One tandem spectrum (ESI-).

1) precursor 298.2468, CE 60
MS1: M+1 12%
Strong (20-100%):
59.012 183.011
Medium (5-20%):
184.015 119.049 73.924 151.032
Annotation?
Tentative composition C18H33O3-. What was isolated is the M+1 isotope of that ion. Eluted at 9.6 min.

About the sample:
Sample origin: Rattus norvegicus
Instrument: Thermo Q Exactive Orbitrap
This injection: health: healthy control; material: feces; treatment: normal saline (control); concentration: 0.90%; sample source: normal saline; chromatography: Reversed phase; ACQUITY UPLC HSS T3 (100 x 2.1mm, 1.8um)
Project: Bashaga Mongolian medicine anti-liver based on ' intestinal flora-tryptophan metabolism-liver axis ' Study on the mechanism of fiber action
